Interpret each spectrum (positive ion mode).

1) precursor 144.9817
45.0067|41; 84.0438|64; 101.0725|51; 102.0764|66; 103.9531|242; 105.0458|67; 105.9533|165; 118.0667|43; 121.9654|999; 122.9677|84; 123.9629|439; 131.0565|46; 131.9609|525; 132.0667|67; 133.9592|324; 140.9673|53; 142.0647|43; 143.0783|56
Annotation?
Likely inorganic or metal-containing ion. (p = 0.80). tR 659 s.

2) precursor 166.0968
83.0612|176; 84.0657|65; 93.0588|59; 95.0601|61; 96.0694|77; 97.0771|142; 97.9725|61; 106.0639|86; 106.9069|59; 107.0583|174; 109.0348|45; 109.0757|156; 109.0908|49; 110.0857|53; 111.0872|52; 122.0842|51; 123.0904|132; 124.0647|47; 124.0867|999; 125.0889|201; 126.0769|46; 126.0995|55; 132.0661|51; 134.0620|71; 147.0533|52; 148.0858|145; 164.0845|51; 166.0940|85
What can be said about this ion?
Tentative composition C8H12N3O+. (p = 0.55). tR 659 s.
Peak assignments: 148.0858: C8H10N3+ (loss of H2O); 124.0867: C6H10N3+ (loss of C2H2O); 123.0904: C7H11N2+ (loss of HNCO); 109.0757: C6H9N2+ (loss of C2H3NO); 106.0639: C7H8N+ (loss of CH4N2O); 97.0771: C5H9N2+ (loss of C3H3NO); 95.0601: C5H7N2+ (loss of C3H5NO); 83.0612: C4H7N2+ (loss of C4H5NO)
Possible structures for C8H11N3O [M+H]+ (probability): CC(=O)Nc1cc(C)cc(N)n1 (in silico), p=5%; CC(=O)Nc1nc(N)ccc1C (in silico), p=4%; CC(=O)Nc1ccc(C)c(N)n1 (in silico), p=3%; other, p=88%

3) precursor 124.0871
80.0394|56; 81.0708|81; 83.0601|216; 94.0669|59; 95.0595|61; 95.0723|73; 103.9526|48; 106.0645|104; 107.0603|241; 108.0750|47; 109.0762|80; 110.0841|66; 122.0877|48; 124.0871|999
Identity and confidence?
Tentative composition C6H10N3+. tR 661 s.

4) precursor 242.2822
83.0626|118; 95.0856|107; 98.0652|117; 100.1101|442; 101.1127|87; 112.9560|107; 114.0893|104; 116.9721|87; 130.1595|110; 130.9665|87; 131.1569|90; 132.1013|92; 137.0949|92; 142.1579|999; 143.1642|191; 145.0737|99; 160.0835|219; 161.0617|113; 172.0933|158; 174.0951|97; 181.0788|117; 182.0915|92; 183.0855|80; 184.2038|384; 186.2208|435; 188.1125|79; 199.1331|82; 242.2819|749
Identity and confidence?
Tentatively Tetrabutylammonium, CCCC[N+](CCCC)(CCCC)CCCC (C16H36N, [M]+). tR 655 s.

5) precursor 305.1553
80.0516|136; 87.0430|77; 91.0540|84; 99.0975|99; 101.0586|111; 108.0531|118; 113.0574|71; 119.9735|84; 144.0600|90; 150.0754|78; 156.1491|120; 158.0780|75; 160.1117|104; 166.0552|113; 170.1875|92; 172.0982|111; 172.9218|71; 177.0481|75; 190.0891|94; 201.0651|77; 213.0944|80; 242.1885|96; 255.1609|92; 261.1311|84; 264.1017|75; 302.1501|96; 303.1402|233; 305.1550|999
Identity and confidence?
Small ions: 87.0430 C4H7O2+. No formula scored well. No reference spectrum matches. tR 640 s.

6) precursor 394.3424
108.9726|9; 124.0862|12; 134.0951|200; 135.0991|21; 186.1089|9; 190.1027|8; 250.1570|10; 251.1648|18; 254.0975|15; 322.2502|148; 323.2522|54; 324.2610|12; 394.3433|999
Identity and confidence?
Tentatively DODPA, CC(C)(C)CC(C)(C)c1ccc(Nc2ccc(C(C)(C)CC(C)(C)C)cc2)cc1 or a related isomer (C28H43N, [M+H]+). A better scan would help confirm this. (p = 0.54). tR 607 s.
Peak assignments: 394.3433: C28H44N+ (precursor); 322.2502: C23H32N+ (loss of C5H12); 134.0951: C9H12N+
Possible structures for C28H43N [M+H]+ (probability): DODPA, CC(C)(C)CC(C)(C)c1ccc(Nc2ccc(C(C)(C)CC(C)(C)C)cc2)cc1, p=39%; CCC(C)CC(C)(C)c1ccc(Nc2ccc(C(C)(C)CC(C)(C)C)cc2)cc1, p=5%; other, p=56%

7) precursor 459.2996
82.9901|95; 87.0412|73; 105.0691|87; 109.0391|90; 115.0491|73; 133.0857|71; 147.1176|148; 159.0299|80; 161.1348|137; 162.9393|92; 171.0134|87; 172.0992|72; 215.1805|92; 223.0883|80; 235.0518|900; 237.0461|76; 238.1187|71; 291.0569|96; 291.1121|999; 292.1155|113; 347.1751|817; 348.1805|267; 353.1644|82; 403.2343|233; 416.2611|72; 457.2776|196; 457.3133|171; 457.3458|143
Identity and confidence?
Tentatively Bialamicol, C=CCc1cc(-c2cc(CC=C)c(O)c(CN(CC)CC)c2)cc(CN(CC)CC)c1O (C28H40N2O2, [M+Na]+). (p = 0.58). tR 573 s.
Peak assignments: 416.2611: C26H35NNaO2+ (loss of C2H5N); 403.2343: C24H32N2NaO2+ (loss of C4H8); 347.1751: C20H24N2NaO2+; 291.1121: C16H16N2NaO2+; 238.1187: C14H17NNaO+; 223.0883: C14H11N2O+; 215.1805: C16H23+; 147.1176: C11H15+
Possible structures for C28H40N2O2 [M+Na]+ (probability): Bialamicol, C=CCc1cc(-c2cc(CC=C)c(O)c(CN(CC)CC)c2)cc(CN(CC)CC)c1O, p=58%; other, p=42%

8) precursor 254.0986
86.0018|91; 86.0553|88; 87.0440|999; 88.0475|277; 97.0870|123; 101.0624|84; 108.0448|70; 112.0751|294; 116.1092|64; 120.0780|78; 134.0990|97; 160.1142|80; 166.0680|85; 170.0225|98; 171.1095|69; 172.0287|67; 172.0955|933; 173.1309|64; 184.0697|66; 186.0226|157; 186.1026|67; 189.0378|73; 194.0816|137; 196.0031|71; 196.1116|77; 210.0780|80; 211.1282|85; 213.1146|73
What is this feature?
Likely formula C10H17NO5 ([M+Na]+, ion C10H17NNaO5+). Class: Carboxylic acids and derivatives. A better scan would help confirm this. (p = 0.72). tR 649 s.
Peak assignments: 194.0816: C10H12NO3+ (loss of H5NaO2); 120.0780: C6H11NNa+; 108.0448: C6H6NO+; 87.0440: C4H7O2+
Possible structures for C10H17NO5 [M+Na]+ (probability): 2-[acetyl(2-acetyloxyethyl)amino]ethyl acetate, CC(=O)OCCN(CCOC(C)=O)C(C)=O, p=37%; other, p=63%

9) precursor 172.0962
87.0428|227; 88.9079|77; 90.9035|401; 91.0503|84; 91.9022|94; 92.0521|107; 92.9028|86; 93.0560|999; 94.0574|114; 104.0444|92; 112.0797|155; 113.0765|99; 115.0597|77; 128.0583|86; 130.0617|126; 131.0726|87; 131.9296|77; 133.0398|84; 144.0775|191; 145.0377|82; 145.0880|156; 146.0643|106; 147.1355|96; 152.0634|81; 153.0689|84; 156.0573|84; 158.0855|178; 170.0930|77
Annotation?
Tentative composition C8H14NO3+. (p = 0.81). tR 652 s.
Peak assignments: 145.0880: C7H13O3+ (loss of HCN); 93.0560: C3H9O3+ (loss of C5H5N); 87.0428: C4H7O2+ (loss of C4H7NO)

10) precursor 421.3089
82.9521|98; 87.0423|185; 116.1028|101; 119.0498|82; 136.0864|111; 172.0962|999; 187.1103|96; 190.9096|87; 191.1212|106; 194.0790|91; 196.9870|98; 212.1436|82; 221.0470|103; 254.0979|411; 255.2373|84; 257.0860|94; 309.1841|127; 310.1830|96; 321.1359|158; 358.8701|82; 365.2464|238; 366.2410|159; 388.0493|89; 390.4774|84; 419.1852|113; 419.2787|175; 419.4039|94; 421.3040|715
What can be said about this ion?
Mass differences fit C4H8 to 365.2464. Small ions: 87.0423 C4H7O2+. No formula scored well. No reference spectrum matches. tR 615 s.

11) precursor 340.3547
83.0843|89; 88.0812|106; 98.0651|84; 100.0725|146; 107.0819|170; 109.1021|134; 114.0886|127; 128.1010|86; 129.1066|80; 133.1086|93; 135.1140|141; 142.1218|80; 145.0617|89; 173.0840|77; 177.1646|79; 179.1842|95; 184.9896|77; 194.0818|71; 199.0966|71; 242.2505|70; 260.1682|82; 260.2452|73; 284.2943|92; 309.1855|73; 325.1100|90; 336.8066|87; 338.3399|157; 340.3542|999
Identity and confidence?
Tentative composition C22H46NO+. A better scan would help confirm this. tR 614 s.

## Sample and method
MS platform: maXis
Run type: blank
Method: C18 reversed phase, positive mode, LC-MS/MS, maXis Impact
Project: Swab background analysis of catchall buccal swabs
Tags: Swab background
